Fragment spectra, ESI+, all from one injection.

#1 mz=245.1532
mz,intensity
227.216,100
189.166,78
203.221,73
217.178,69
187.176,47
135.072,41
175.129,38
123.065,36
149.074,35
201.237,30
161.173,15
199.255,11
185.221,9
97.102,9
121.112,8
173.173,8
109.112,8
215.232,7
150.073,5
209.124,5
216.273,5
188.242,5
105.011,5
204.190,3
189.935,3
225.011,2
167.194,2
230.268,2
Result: Ion formula C16H21O2+; adduct and structure open. A better scan would help confirm this. Much of the strong signal is not assigned to this ion. RT 11.4 min.

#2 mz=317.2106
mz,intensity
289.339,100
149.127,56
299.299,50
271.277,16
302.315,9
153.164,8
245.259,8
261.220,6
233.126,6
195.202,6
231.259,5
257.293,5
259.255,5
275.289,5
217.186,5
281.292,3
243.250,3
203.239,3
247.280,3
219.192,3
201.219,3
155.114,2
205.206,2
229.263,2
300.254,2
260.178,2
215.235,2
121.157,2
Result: Ion formula C20H29O3+; adduct and structure open. A better scan would help confirm this. Much of the strong signal is not assigned to this ion. RT 11.4 min.

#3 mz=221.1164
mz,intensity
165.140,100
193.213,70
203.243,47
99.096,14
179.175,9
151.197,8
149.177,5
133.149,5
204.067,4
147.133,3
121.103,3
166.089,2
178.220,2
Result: Ion formula C13H17O3+; adduct and structure open. A better scan would help confirm this. Much of the strong signal is not assigned to this ion. RT 11.4 min.

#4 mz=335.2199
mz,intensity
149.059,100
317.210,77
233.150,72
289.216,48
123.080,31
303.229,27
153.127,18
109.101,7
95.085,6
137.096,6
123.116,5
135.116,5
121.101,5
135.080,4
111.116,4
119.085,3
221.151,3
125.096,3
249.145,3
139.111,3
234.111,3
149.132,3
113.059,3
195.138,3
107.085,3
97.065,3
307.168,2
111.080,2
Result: C20H31O4+; most likely C20H30O4 as [M+H]+. No structure assigned. RT 11.4 min.
Peak formulas, by exact mass: 95.085 = C7H11+; 109.101 = C8H13+; 121.101 = C9H13+; 123.080 = C8H11O+; 123.116 = C9H15+; 135.116 = C10H15+; 137.096 = C9H13O+; 149.059 = C9H9O2+; 153.127 = C10H17O+; 289.216 = C19H29O2+ loss of CH2O2; 317.210 = C20H29O3+ loss of H2O

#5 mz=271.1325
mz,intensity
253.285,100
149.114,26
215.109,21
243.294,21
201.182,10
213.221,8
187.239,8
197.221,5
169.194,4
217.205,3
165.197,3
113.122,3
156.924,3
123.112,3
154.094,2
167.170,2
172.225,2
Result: Ion formula C17H19O3+; adduct and structure open. A better scan would help confirm this. Much of the strong signal is not assigned to this ion. RT 11.5 min.

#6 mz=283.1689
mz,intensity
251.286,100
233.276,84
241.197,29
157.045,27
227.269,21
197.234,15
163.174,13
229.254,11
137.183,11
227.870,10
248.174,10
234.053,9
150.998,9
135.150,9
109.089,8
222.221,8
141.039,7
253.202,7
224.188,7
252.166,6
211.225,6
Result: Tentative composition C19H23O2+. May be an in-source fragment. Much of the strong signal is not assigned to this ion. RT 11.5 min.

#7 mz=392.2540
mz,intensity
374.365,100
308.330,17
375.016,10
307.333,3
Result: Ion formula C21H34N3O4+; adduct and structure open. A better scan would help confirm this. Much of the strong signal is not assigned to this ion. RT 11.6 min.

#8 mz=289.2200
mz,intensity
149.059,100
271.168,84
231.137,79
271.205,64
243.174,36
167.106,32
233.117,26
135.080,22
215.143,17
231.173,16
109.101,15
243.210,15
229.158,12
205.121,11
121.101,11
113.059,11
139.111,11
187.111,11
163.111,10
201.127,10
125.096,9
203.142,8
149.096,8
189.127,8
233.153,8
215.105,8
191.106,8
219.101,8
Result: Unassigned. RT 11.6 min.

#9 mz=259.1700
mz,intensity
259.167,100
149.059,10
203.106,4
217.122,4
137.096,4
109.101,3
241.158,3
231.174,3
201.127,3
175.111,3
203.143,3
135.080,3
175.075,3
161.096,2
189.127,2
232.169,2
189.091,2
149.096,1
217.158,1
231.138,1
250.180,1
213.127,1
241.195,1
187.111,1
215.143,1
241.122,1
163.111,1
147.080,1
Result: Ranked ion formulas (unconfirmed): C17H23O2+ 0.75. Under C17H23O2+: assigned ions: 241.158 C17H21O+, 231.174 C16H23O+, 231.138 C15H19O2+, 217.158 C15H21O+, 217.122 C14H17O2+, 215.143 C15H19O+, 213.127 C15H17O+, 203.143 C14H19O+, 203.106 C13H15O2+, 201.127 C14H17O+, 189.127 C13H17O+, 189.091 C12H13O2+, 187.111 C13H15O+, 175.111 C12H15O+, 175.075 C11H11O2+, 163.111 C11H15O+, 161.096 C11H13O+, 149.096 C10H13O+, 149.059 C9H9O2+, 147.080 C10H11O+, 137.096 C9H13O+, 135.080 C9H11O+, 109.101 C8H13+. RT 11.6 min.

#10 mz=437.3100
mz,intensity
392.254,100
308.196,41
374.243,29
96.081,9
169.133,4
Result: Tentative composition C23H41N4O4+. RT 11.6 min.
Peak formulas, by exact mass: 96.081 = C6H10N+; 169.133 = C9H17N2O+; 308.196 = C16H26N3O3+; 374.243 = C21H32N3O3+ loss of C2H9NO; 392.254 = C21H34N3O4+ loss of C2H7N

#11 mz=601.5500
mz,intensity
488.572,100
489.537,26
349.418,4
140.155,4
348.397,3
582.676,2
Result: Reads as inorganic or metal-containing ion. A better scan would help confirm this. RT 11.9 min.

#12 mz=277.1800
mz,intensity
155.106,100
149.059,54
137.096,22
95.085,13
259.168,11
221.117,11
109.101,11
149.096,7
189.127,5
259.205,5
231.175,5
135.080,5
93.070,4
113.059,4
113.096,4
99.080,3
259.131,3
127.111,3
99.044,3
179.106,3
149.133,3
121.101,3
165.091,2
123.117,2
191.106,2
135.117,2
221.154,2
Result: Ranked ion formulas (unconfirmed): C17H25O3+ 0.84. Under C17H25O3+: fragments: 259.168 C17H23O2+, 231.175 C16H23O+, 221.117 C13H17O3+, 189.127 C13H17O+, 155.106 C9H15O2+, 149.096 C10H13O+, 149.059 C9H9O2+, 137.096 C9H13O+, 135.080 C9H11O+, 109.101 C8H13+, 95.085 C7H11+, 93.070 C7H9+. RT 11.9 min.

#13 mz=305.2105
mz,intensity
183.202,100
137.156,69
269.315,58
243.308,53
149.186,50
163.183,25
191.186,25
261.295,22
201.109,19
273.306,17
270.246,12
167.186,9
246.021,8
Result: Ion formula C19H29O3+; adduct and structure open. A better scan would help confirm this. Much of the strong signal is not assigned to this ion. RT 11.9 min.

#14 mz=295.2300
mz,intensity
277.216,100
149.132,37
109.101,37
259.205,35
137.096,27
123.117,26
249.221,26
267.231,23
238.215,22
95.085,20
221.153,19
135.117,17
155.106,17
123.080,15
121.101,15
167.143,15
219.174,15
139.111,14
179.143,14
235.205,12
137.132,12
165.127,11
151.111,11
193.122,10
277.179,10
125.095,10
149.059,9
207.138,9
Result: By mass alone: 95.085 C7H11+. RT 11.9 min.

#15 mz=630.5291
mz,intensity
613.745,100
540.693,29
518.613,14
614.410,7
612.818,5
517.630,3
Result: Reads as inorganic or metal-containing ion. RT 12.0 min.

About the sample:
Organism: Homo sapiens
Mass spectrometer: LTQ Orbitrap Velos
Preparation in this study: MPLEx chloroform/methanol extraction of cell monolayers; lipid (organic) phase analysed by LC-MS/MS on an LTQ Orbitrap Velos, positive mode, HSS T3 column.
Run details: method: lipidomics LC-MS/MS positive mode, HSS T3 column, LTQ Orbitrap Velos; material: primary human airway epithelial cells; treatment: mock infection; time: 0 h
Project: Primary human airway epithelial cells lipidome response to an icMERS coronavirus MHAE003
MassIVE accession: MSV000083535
